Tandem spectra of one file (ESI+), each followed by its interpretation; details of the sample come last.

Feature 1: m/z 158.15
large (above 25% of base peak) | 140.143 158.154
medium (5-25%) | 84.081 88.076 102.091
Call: No confident formula. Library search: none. tR 766 s.

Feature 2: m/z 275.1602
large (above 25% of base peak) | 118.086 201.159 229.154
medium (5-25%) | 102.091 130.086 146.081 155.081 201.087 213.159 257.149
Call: Fragments with one fitting formula: 155.081 C7H11N2O2+, 146.081 C6H12NO3+, 130.086 C6H12NO2+, 118.086 C5H12NO2+, 102.091 C5H12NO+. No confident formula. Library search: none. tR 750 s.

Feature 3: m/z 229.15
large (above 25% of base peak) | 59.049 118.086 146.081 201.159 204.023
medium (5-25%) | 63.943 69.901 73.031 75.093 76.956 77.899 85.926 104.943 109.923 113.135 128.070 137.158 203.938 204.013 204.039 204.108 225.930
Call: No confident formula. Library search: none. tR 751 s.

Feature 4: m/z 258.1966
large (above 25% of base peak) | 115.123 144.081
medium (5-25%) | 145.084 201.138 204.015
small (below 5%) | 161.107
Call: Fragments with one fitting formula: 144.081 C10H10N+. No confident formula. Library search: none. tR 702 s.

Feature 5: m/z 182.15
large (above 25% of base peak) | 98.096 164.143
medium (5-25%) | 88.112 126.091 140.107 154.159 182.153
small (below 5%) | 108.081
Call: Fragments with one fitting formula: 88.112 C5H14N+. No confident formula. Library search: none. tR 706 s.

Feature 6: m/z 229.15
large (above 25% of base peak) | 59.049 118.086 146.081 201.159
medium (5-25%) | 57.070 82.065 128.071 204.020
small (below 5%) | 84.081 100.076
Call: Fragments with one fitting formula: 82.065 C5H8N+. No confident formula. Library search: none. tR 741 s.

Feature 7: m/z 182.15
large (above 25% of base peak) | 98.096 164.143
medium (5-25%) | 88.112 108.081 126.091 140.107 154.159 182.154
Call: Fragments with one fitting formula: 88.112 C5H14N+. No confident formula. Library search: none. tR 701 s.

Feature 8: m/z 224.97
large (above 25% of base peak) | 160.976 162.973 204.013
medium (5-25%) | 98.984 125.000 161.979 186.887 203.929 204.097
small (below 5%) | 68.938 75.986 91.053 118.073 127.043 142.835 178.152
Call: Reads as inorganic or metal-containing ion. tR 693 s.

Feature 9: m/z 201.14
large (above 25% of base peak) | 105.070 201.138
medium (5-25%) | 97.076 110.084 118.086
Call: Fragments with one fitting formula: 105.070 C8H9+, 97.076 C5H9N2+. No confident formula. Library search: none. tR 736 s.

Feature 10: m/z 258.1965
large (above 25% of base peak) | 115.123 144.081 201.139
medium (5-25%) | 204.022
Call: Fragments with one fitting formula: 144.081 C10H10N+. No confident formula. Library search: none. tR 712 s.

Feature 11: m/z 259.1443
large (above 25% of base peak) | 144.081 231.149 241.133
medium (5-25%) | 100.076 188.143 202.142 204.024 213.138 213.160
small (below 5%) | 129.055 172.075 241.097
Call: Fragments with one fitting formula: 144.081 C10H10N+, 100.076 C5H10NO+. No confident formula. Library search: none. tR 762 s.

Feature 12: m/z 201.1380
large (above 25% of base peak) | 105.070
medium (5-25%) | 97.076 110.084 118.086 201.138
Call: Fragments with one fitting formula: 105.070 C8H9+, 97.076 C5H9N2+. No confident formula. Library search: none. tR 733 s.

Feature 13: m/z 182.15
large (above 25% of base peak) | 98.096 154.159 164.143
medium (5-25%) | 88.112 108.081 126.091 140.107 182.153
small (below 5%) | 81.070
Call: Fragments with one fitting formula: 88.112 C5H14N+. No confident formula. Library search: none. tR 748 s.

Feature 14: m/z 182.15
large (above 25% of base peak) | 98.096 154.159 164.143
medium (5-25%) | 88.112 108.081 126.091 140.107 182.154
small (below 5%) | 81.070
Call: Fragments with one fitting formula: 88.112 C5H14N+. No confident formula. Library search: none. tR 753 s.

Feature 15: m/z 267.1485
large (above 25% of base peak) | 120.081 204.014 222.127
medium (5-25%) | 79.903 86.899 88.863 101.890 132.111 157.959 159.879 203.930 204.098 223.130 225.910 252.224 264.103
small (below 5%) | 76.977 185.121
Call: Fragments with one fitting formula: 120.081 C8H10N+. Often a marker: 120.081 (phenylalanine immonium); isomers are possible. No confident formula. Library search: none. tR 691 s.

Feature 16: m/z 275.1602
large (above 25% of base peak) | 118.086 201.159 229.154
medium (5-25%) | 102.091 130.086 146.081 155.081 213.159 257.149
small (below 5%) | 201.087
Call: Fragments with one fitting formula: 155.081 C7H11N2O2+, 146.081 C6H12NO3+, 130.086 C6H12NO2+, 118.086 C5H12NO2+, 102.091 C5H12NO+. No confident formula. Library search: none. tR 740 s.

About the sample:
Organism listed for the study: Bacteria
Acquired on: LTQ Orbitrap
Medium: ISP-2 broth with sea salt
Strain: isolate KP137
Material: fermentation extract (cells and resin, ethyl acetate)
Method: LTQ Orbitrap positive mode
Data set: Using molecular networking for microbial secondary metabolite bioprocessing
